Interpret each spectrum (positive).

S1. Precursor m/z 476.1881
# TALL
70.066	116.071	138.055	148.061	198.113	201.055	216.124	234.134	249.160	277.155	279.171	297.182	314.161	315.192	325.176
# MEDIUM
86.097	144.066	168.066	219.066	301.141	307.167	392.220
Candidate ion formulas, none certain: C20H34N3O6S2+, score 0.40; C19H30N3O11+, score 0.16. Fragments with one fitting formula: 168.066 C8H10NO3+, 144.066 C6H10NO3+, 138.055 C7H8NO2+, 116.071 C5H10NO2+, 86.097 C5H12N+. Retention 6.3 min.

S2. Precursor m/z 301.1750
# TALL
70.066 [C4H8N+]	213.124 [C10H17N2O3+ (loss of C4H8O2)]	216.103 [C13H14NO2+ (loss of CH11NO3)]	219.113 [C12H15N2O2+ (loss of C2H10O3)]	227.071	237.124 [C12H17N2O3+ (loss of C2H8O2)]	255.134 [C12H19N2O4+ (loss of C2H6O)]	283.132	301.177 [precursor]
# MEDIUM
86.097 [C5H12N+]	87.045 [C4H7O2+]	110.072	116.071 [C5H10NO2+ (loss of C9H15NO3)]	135.092 [C8H11N2+ (loss of C6H14O5)]	136.062	138.055 [C7H8NO2+ (loss of C7H17NO3)]	151.087 [C8H11N2O+ (loss of C6H14O4)]	177.103	193.098	195.112	199.076	211.108 [C10H15N2O3+ (loss of C4H10O2)]
Ion formula probably C14H25N2O5+. A better scan would help confirm this. Estimated probability 0.66. Retention 6.3 min.

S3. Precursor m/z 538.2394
# TALL
70.066 [C4H8N+]	86.097 [C5H12N+]	110.072 [C5H8N3+]	213.124 [C10H17N2O3+]	214.108 [C10H16NO4+]	215.139 [C10H19N2O3+]	232.119 [C10H18NO5+]	277.192 [C16H25N2O2+]	280.118 [C14H18NO5+]	311.139	341.150 [C19H21N2O4+ (loss of C6H15NO6)]	357.145 [C19H21N2O5+ (loss of C6H15NO5)]	359.161 [C19H23N2O5+ (loss of C6H13NO5)]	454.196 [C21H30N2O9+•]	502.220 [C25H32N3O8+ (loss of 2 H2O)]
# MEDIUM
116.071 [C5H10NO2+]	156.077 [C6H10N3O2+]	196.097 [C10H14NO3+]	233.128	278.195	387.154 [C17H25NO9+•]	405.169 [C23H23N3O4+•]
C25H36N3O10+; most likely C25H35N3O10 as [M+H]+. No structure assigned. A better scan would help confirm this. Estimated probability 0.92. Retention 6.3 min.

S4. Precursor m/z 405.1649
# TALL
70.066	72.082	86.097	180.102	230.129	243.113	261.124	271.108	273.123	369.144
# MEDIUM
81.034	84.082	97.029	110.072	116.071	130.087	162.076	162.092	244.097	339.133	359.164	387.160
Mass differences fit 2 H2O to 369.144, C5H8O4 to 273.123, C6H10O5 to 243.113. Fragments with one fitting formula: 162.092 C10H12NO+, 130.087 C6H12NO2+, 116.071 C5H10NO2+, 110.072 C5H8N3+, 97.029 C5H5O2+, 86.097 C5H12N+, 84.082 C5H10N+, 81.034 C5H5O+, 72.082 C4H10N+, 70.066 C4H8N+. Possible markers: 110.072 (histidine immonium), 86.097 (leucine or isoleucine immonium), 70.066 (proline immonium). Retention 6.3 min.

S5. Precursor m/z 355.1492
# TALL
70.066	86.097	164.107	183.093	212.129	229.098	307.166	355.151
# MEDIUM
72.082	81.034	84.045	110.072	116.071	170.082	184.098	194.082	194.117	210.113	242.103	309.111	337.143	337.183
Candidate ion formulas, none certain: C16H23N2O7+, score 0.87. The first would be C16H22N2O7 as [M+H]+. If C16H23N2O7+: fragments: 242.103 C11H16NO5+, 229.098 C13H13N2O2+, 212.129 C11H18NO3+, 210.113 C11H16NO3+, 194.117 C11H16NO2+, 194.082 C10H12NO3+, 184.098 C9H14NO3+, 183.093 C12H11N2+, 170.082 C8H12NO3+, 164.107 C10H14NO+, 116.071 C5H10NO2+, 86.097 C5H12N+, 84.045 C4H6NO+, 81.034 C5H5O+, 72.082 C4H10N+, 70.066 C4H8N+. Retention 6.3 min.

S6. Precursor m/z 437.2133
# TALL
70.066 [C4H8N+]	72.082 [C4H10N+]	86.097 [C5H12N+]	110.072 [C5H8N3+]	156.077 [C6H10N3O2+]	213.100 [C8H13N4O3+]	249.099 [C11H13N4O3+ (loss of C8H16N2O3)]	294.154
# MEDIUM
84.081 [C5H10N+]	97.029 [C5H5O2+]	116.071 [C5H10NO2+]	164.107 [C10H14NO+]	167.093 [C7H11N4O+]	192.066 [C10H10NO3+]	221.105 [C10H13N4O2+]	237.125 [C12H17N2O3+]	247.108 [C13H15N2O3+ (loss of C6H14N4O3)]	293.119	293.152 [C16H17N6+ (loss of C3H12O6)]	391.212	419.146	419.196
Ion formula probably C19H29N6O6+. A better scan would help confirm this. Estimated probability 0.71. Retention 6.3 min.

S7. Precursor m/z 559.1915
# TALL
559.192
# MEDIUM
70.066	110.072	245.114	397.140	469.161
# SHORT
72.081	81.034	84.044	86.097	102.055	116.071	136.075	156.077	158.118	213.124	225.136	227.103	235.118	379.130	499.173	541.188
Mass differences fit C2H4O2 to 499.173, C6H10O5 to 397.140, C6H12O6 to 379.130. Fragments with one fitting formula: 156.077 C6H10N3O2+, 116.071 C5H10NO2+, 110.072 C5H8N3+, 102.055 C4H8NO2+, 86.097 C5H12N+, 84.044 C4H6NO+, 81.034 C5H5O+, 72.081 C4H10N+, 70.066 C4H8N+. Possible markers: 110.072 (histidine immonium), 86.097 (leucine or isoleucine immonium), 70.066 (proline immonium). Retention 6.3 min.

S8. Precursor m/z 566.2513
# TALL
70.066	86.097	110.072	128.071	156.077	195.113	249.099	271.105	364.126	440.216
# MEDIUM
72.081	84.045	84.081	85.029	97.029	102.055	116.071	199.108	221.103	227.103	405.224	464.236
Fragments with one fitting formula: 156.077 C6H10N3O2+, 128.071 C6H10NO2+, 116.071 C5H10NO2+, 110.072 C5H8N3+, 102.055 C4H8NO2+, 97.029 C5H5O2+, 86.097 C5H12N+, 85.029 C4H5O2+, 84.081 C5H10N+, 84.045 C4H6NO+, 72.081 C4H10N+. Possible markers: 110.072 (histidine immonium), 86.097 (leucine or isoleucine immonium), 84.045 (glutamate or glutamine fragment). Retention 6.3 min.

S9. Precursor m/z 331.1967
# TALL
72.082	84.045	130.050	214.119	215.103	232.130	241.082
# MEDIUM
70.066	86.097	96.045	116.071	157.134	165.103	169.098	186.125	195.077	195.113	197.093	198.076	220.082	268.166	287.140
Fragments with one fitting formula: 169.098 C8H13N2O2+, 165.103 C9H13N2O+, 157.134 C8H17N2O+, 130.050 C5H8NO3+, 116.071 C5H10NO2+, 96.045 C5H6NO+, 86.097 C5H12N+, 84.045 C4H6NO+, 72.082 C4H10N+, 70.066 C4H8N+. Possible markers: 86.097 (leucine or isoleucine immonium), 84.045 (glutamate or glutamine fragment). Retention 6.3 min.

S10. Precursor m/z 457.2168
# TALL
70.066 [C4H8N+]	86.097 [C5H12N+]	164.107 [C10H14NO+]	230.139 [C11H20NO4+]	260.092	373.180	403.192	421.205
# MEDIUM
72.082 [C4H10N+]	110.072	116.071 [C5H10NO2+]	120.081 [C8H10N+]	156.077	182.081 [C9H12NO3+]	194.118 [C11H16NO2+]	196.134 [C11H18NO2+]	212.128	295.135 [C19H19O3+ (loss of C2H14N2O6)]	295.169	308.113	373.139 [C16H23NO9+•]	439.211 [C21H31N2O8+ (loss of H2O)]
Ion formula probably C21H33N2O9+. Estimated probability 0.64. Retention 6.3 min.
Ranked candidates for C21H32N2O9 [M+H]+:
- CCC(C)C(NC1(CO)OCC(O)C(O)C1O)C(=O)NC(Cc1ccc(O)cc1)C(=O)O 0.10
- none of these 0.90

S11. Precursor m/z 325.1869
# TALL
70.066 [C4H8N+]	175.087 [C10H11N2O+ (loss of C5H14N2O3)]	193.098 [C10H13N2O2+ (loss of C5H12N2O2)]	213.124 [C10H17N2O3+ (loss of C5H8N2O)]	222.161 [C12H20N3O+ (loss of C3H5NO3)]	325.186 [precursor]
# MEDIUM
86.097 [C5H12N+]	108.045 [C6H6NO+]	116.071 [C5H10NO2+]	150.055 [C8H8NO2+ (loss of C7H17N3O2)]	181.098 [C9H13N2O2+ (loss of C6H12N2O2)]	182.101	183.150 [C10H19N2O+ (loss of C5H6N2O3)]	194.045 [C9H8NO4+ (loss of C6H17N3)]	211.145 [C11H19N2O2+ (loss of C4H6N2O2)]	222.133	279.133
# SHORT
72.082 [C4H10N+]	96.045 [C5H6NO+]	176.091	208.145 [C11H18N3O+ (loss of C4H7NO3)]	307.131
Ion formula probably C15H25N4O4+. Estimated probability 0.56. Retention 6.3 min.

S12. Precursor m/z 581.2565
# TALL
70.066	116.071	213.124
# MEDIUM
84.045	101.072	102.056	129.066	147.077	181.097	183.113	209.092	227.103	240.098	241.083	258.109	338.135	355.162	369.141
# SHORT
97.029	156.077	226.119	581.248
Fragments with one fitting formula: 147.077 C5H11N2O3+, 129.066 C5H9N2O2+, 116.071 C5H10NO2+, 102.056 C4H8NO2+, 101.072 C4H9N2O+, 84.045 C4H6NO+, 70.066 C4H8N+. Possible markers: 70.066 (proline immonium). Retention 6.3 min.

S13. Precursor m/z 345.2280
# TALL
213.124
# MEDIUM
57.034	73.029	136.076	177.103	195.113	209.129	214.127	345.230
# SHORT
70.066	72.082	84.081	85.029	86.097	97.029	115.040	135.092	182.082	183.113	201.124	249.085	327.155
Fragments with one fitting formula: 136.076 C8H10NO+, 73.029 C3H5O2+. Retention 6.3 min.

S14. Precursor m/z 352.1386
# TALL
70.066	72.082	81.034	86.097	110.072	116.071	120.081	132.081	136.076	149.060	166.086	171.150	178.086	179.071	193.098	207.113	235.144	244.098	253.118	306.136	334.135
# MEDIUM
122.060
Mass differences fit C8H13NO5 to 149.060. Fragments with one fitting formula: 171.150 C9H19N2O+, 136.076 C8H10NO+, 132.081 C9H10N+, 122.060 C7H8NO+, 120.081 C8H10N+, 116.071 C5H10NO2+, 110.072 C5H8N3+, 86.097 C5H12N+, 81.034 C5H5O+, 72.082 C4H10N+, 70.066 C4H8N+. Possible markers: 136.076 (tyrosine immonium), 120.081 (phenylalanine immonium), 110.072 (histidine immonium). Retention 6.3 min.

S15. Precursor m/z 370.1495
# TALL
70.066 [C4H8N+]	72.082 [C4H10N+]	86.097 [C5H12N+]	116.071 [C5H10NO2+]	128.071 [C6H10NO2+]	130.087 [C6H12NO2+]	166.087 [C9H12NO2+]	213.124	227.140	244.098 [C14H14NO3+ (loss of C3H10O5)]	306.137	352.139
# MEDIUM
81.034 [C5H5O+]	84.045 [C4H6NO+]	84.082 [C5H10N+]	102.056 [C4H8NO2+]	110.072	120.081 [C8H10N+]	168.066 [C8H10NO3+]	178.086 [C10H12NO2+ (loss of C7H12O6)]	274.107	334.127
C17H24NO8+; most likely C17H23NO8 as [M+H]+. No structure assigned. Estimated probability 0.85. Retention 6.3 min.

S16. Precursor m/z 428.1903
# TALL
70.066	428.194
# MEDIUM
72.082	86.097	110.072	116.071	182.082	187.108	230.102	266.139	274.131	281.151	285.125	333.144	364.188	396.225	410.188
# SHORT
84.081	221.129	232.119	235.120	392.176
Mass differences fit C6H10O5 to 266.139. Fragments with one fitting formula: 116.071 C5H10NO2+, 110.072 C5H8N3+, 86.097 C5H12N+, 84.081 C5H10N+, 72.082 C4H10N+, 70.066 C4H8N+. Possible markers: 110.072 (histidine immonium), 86.097 (leucine or isoleucine immonium), 84.081 (lysine or pipecolate immonium). Retention 6.3 min.

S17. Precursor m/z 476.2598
# TALL
116.071 [C5H10NO2+]	138.055 [C7H8NO2+]	148.061 [C5H10NO4+]	168.066 [C8H10NO3+]	198.113 [C10H16NO3+]	216.124 [C10H18NO4+]	234.134 [C10H20NO5+]	249.160 [C14H21N2O2+]	277.155	279.171 [C15H23N2O3+ (loss of C6H15NO6)]	297.182 [C15H25N2O4+ (loss of C6H13NO5)]	314.161 [C15H24NO6+ (loss of C6H14N2O3)]	315.192 [C15H27N2O5+ (loss of C6H11NO4)]	325.176 [C16H25N2O5+ (loss of C5H13NO4)]
# MEDIUM
70.066 [C4H8N+]	144.066 [C6H10NO3+]	156.077 [C6H10N3O2+]	186.076 [C8H12NO4+]	201.055 [C12H9O3+]	301.140 [C13H21N2O6+ (loss of C8H17NO3)]	307.166	392.219 [C20H30N3O5+ (loss of CH8O4)]
C21H38N3O9+; most likely C21H37N3O9 as [M+H]+. No structure assigned. A better scan would help confirm this. Estimated probability 0.71. Retention 6.3 min.

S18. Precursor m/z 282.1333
# TALL
228.150	264.123 [C14H18NO4+ (loss of H2O)]	282.135 [precursor]
# MEDIUM
70.066 [C4H8N+]	72.082 [C4H10N+]	86.061 [C4H8NO+ (loss of C10H12O4)]	86.097 [C5H12N+ (loss of C9H8O5)]	96.045 [C5H6NO+ (loss of C9H14O4)]	121.029 [C7H5O2+ (loss of C7H15NO3)]	123.092	142.087 [C7H12NO2+ (loss of C7H8O3)]	165.102	177.103	214.072 [C9H12NO5+ (loss of C5H8)]	222.114 [C12H16NO3+ (loss of C2H4O2)]	236.093 [C12H14NO4+ (loss of C2H6O)]	237.125	246.113 [C14H16NO3+ (loss of 2 H2O)]	264.087	264.171
# SHORT
81.034 [C5H5O+]	136.040 [C7H6NO2+ (loss of C7H14O3)]
Ion formula probably C14H20NO5+. Estimated probability 0.72. Retention 6.3 min.

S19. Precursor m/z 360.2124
# TALL
86.097 [C5H12N+]	199.181 [C11H23N2O+ (loss of C5H7NO5)]
# MEDIUM
136.040 [C7H6NO2+]	144.102 [C7H14NO2+]	247.129 [C10H19N2O5+ (loss of C6H11NO)]
# SHORT
69.071	70.066	72.082 [C4H10N+]	87.100	96.045	110.072	116.071	200.184	217.119	227.176	266.159	342.180
C16H30N3O6+; most likely C16H29N3O6 as [M+H]+. No structure assigned. Estimated probability 0.97. Retention 6.3 min.
Ranked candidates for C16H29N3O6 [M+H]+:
- Ile-Ile-Asp, CCC(C)C(N)C(=O)NC(C(=O)NC(CC(=O)O)C(=O)O)C(C)CC 0.11
- Ile-Leu-Asp, CCC(C)C(N)C(=O)NC(CC(C)C)C(=O)NC(CC(=O)O)C(=O)O 0.09
- Leu-Ile-Asp, CCC(C)C(NC(=O)C(N)CC(C)C)C(=O)NC(CC(=O)O)C(=O)O 0.08
- Leu-Leu-Asp, CC(C)CC(N)C(=O)NC(CC(C)C)C(=O)NC(CC(=O)O)C(=O)O 0.06
- none of these 0.66

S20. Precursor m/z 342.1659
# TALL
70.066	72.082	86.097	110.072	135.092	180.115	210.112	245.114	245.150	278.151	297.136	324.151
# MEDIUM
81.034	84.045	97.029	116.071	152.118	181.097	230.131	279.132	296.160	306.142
Mass differences fit CH2O2 + H2O to 278.151. Fragments with one fitting formula: 152.118 C8H14N3+, 135.092 C8H11N2+, 116.071 C5H10NO2+, 110.072 C5H8N3+, 97.029 C5H5O2+, 86.097 C5H12N+, 84.045 C4H6NO+, 81.034 C5H5O+, 72.082 C4H10N+, 70.066 C4H8N+. Possible markers: 110.072 (histidine immonium), 86.097 (leucine or isoleucine immonium), 70.066 (proline immonium). Retention 6.3 min.

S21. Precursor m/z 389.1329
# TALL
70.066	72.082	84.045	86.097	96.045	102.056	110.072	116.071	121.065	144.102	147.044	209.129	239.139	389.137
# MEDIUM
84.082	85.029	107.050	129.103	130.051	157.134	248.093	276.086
Candidate ion formulas, none certain: C19H21N2O7+, score 0.19. Fragments with one fitting formula: 144.102 C7H14NO2+, 130.051 C5H8NO3+, 129.103 C6H13N2O+, 121.065 C8H9O+, 116.071 C5H10NO2+, 110.072 C5H8N3+, 107.050 C7H7O+, 102.056 C4H8NO2+, 96.045 C5H6NO+, 86.097 C5H12N+, 85.029 C4H5O2+, 84.045 C4H6NO+, 72.082 C4H10N+, 70.066 C4H8N+. Possible markers: 110.072 (histidine immonium), 86.097 (leucine or isoleucine immonium), 84.045 (glutamate or glutamine fragment). Retention 6.3 min.

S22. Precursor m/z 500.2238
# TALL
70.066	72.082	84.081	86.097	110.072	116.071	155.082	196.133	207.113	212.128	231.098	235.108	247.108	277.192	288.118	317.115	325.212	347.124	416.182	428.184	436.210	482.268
Mass differences fit CH2O2 + H2O to 436.210. Fragments with one fitting formula: 155.082 C7H11N2O2+, 116.071 C5H10NO2+, 110.072 C5H8N3+, 86.097 C5H12N+, 84.081 C5H10N+, 72.082 C4H10N+, 70.066 C4H8N+. Possible markers: 110.072 (histidine immonium), 86.097 (leucine or isoleucine immonium), 84.081 (lysine or pipecolate immonium). Retention 6.3 min.

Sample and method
Source given for the study: cereal vinegar sediment (food)
Mass spectrometer: Q Exactive HF-X
Study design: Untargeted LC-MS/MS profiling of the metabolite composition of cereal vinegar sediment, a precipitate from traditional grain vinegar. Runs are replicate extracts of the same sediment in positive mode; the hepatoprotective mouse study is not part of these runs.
Extract: 80% methanol
Method: positive mode, HSS T3, Q Exactive HF-X
Material: cereal vinegar sediment
Study: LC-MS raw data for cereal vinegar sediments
Tags: cereal vinegar sediment, LC-MS
